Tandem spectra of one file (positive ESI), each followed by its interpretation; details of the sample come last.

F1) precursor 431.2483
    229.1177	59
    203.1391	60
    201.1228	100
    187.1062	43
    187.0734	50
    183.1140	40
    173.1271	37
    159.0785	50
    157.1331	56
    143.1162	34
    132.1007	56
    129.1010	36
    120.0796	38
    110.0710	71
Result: Tentative composition C19H35N4O7+. The call may need more than this one scan. RT = 3.1 min.
Annotated peaks: 110.0710 C5H8N3+; 129.1010 C6H13N2O+; 143.1162 C7H15N2O+; 157.1331 C8H17N2O+; 173.1271 C8H17N2O2+; 183.1140 C9H15N2O2+; 187.1062 C8H15N2O3+; 201.1228 C9H17N2O3+; 203.1391 C9H19N2O3+; 229.1177 C10H17N2O4+

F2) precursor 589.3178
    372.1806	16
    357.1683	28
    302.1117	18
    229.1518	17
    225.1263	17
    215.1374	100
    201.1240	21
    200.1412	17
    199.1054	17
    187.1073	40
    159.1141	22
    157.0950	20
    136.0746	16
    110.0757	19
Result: Tentative composition C25H45N6O10+. A better scan would help confirm this. RT = 2.9 min.
Annotated peaks: 159.1141 C7H15N2O2+; 187.1073 C8H15N2O3+; 199.1054 C4H15N4O5+; 201.1240 C9H17N2O3+; 225.1263 C16H17O+; 357.1683 C16H25N2O7+; 372.1806 C16H26N3O7+

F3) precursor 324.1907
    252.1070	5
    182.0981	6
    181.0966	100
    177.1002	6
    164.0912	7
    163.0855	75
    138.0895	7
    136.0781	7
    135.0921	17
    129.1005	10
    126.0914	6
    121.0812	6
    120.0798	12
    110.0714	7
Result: Tentative composition C14H27N3NaO4+. The call may need more than this one scan. RT = 3.0 min.
Annotated peaks: 110.0714 C5H8N3+; 126.0914 C7H12NO+; 129.1005 C6H13N2O+; 135.0921 C8H11N2+; 138.0895 C6H13NNaO+; 177.1002 C8H14N2NaO+

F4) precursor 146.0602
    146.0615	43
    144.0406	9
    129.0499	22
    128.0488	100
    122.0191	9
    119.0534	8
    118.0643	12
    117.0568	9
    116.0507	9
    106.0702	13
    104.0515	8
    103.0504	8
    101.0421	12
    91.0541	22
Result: Composition C9H8NO+; not identified further. A better scan would help confirm this. RT = 2.9 min.
Annotated peaks: 91.0541 C7H7+; 104.0515 C7H6N+; 116.0507 C8H6N+; 118.0643 C8H8N+; 128.0488 C9H6N+; 146.0615 C9H8NO+ precursor

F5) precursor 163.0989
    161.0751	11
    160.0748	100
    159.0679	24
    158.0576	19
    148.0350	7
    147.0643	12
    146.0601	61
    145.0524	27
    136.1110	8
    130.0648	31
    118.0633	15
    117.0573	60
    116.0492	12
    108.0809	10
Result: Precursor loses C2H6O to 117.0573. Formula candidates: C8H11N4+ (44% of fragment height). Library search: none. RT = 3.2 min

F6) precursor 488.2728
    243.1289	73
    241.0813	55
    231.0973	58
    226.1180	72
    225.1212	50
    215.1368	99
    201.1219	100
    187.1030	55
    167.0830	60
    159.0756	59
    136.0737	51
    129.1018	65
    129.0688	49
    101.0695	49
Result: Tentative composition C21H38N5O8+. A better scan would help confirm this. RT = 2.9 min.
Annotated peaks: 129.0688 C10H9+; 129.1018 C6H13N2O+; 159.0756 C6H11N2O3+; 167.0830 C8H11N2O2+; 226.1180 C10H16N3O3+; 231.0973 C9H15N2O5+; 241.0813 C10H13N2O5+; 243.1289 C6H19N4O6+

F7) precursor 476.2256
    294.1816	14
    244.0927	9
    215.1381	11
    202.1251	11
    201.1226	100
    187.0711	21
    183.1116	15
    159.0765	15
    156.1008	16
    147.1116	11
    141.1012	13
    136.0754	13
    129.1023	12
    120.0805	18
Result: Fragments with one fitting formula: 147.1116 C6H15N2O2+. No confident formula. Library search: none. RT = 3.2 min

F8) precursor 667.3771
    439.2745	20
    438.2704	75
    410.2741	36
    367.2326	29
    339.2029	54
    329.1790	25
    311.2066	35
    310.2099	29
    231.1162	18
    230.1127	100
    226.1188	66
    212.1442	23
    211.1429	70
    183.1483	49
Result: No confident formula. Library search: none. RT = 3.1 min

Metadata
Sample origin: Homo sapiens
Mass spectrometer: maXis
Study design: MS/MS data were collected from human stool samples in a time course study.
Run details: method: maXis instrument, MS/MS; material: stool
Dataset: Human Stool Study from Human Stool
